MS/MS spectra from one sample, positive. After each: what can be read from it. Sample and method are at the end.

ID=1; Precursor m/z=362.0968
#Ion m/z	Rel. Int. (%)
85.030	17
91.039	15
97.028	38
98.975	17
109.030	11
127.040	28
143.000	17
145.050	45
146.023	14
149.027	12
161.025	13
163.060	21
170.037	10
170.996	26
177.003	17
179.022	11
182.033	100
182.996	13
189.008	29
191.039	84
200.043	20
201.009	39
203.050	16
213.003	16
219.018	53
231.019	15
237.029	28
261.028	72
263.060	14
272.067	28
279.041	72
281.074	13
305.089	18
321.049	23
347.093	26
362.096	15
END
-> Neutral losses: C6H10O5 to 200.043, C6H12O6 to 182.033. Small ions: 127.040 C6H7O3+, 91.039 C3H7O3+. No formula scored well. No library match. Elutes at 0.4 min.

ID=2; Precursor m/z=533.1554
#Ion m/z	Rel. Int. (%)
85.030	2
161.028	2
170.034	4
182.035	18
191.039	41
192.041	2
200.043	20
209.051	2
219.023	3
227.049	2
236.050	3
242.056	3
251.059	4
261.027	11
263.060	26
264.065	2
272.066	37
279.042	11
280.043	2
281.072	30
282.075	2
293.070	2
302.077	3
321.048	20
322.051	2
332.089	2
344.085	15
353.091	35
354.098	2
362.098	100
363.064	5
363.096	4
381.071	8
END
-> Neutral losses: C6H12O6 to 353.091. Formula candidates: C20H29N4O11S+ (100% of fragment height). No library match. Elutes at 0.4 min.

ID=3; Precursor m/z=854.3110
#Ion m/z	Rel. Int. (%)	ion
126.057	3
138.056	7
144.064	3
166.087	3
167.083	3
168.067	18
186.077	21
204.087	94	C8H14NO5+
205.088	5
261.017	2
264.070	2
279.038	3
350.143	5	C14H24NO9+
355.107	2
365.105	10
366.140	20	C14H24NO10+
367.106	2
367.146	4	C29H19+
368.143	2
511.163	100	C20H31O15+
512.181	24	C16H34NO17+
513.165	8
513.201	8	C17H37O17+
595.622	3
702.135	2
END
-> [M+H]+ of C32H55NO25; probably Glycan LNFP I, CC(=O)NC1C(OC2C(O)C(CO)OC(OC3C(CO)OC(O)C(O)C3O)C2O)OC(CO)C(O)C1OC1OC(CO)C(O)C(O)C1OC1OC(C)C(O)C(O)C1O or a near isomer. This scan alone may not settle the call. (p = 0.84). Elutes at 0.5 min.
Possible structures for C32H55NO25 [M+H]+ (probability): CC(=O)NC1C(OC2C(CO)OC(OC3C(CO)OC(O)C(O)C3O)C(O)C2O)OC(CO)C(OC2OC(CO)C(O)C(O)C2O)C1OC1OC(C)C(O)C(O)C1O: 0.04 | Glycan LNFP III, CC(=O)NC1C(OC2C(O)C(CO)OC(OC3C(CO)OC(O)C(O)C3O)C2O)OC(CO)C(OC2OC(CO)C(O)C(O)C2O)C1OC1OC(C)C(O)C(O)C1O: 0.04 | Glycan LNFP I, CC(=O)NC1C(OC2C(O)C(CO)OC(OC3C(CO)OC(O)C(O)C3O)C2O)OC(CO)C(O)C1OC1OC(CO)C(O)C(O)C1OC1OC(C)C(O)C(O)C1O: 0.04 | Lacto-N-fucopentaose-2, CC(=O)NC1C(OC2C(O)C(CO)OC(OC(C(O)CO)C(O)C(O)C=O)C2O)OC(CO)C(OC2OC(C)C(O)C(O)C2O)C1OC1OC(CO)C(O)C(O)C1O: 0.04 | CC(=O)NC1C(OC2C(O)C(CO)OC(OC3C(CO)OC(O)C(O)C3O)C2O)OC(CO)C(OC2OC(C)C(O)C(O)C2O)C1OC1OC(CO)C(O)C(O)C1O: 0.03 | other: 0.81

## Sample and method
Source: Homo sapiens
Mass spectrometer: maXis
Extract: methanol-water (4:1)
Material: breast milk
Clinical group: healthy
Method: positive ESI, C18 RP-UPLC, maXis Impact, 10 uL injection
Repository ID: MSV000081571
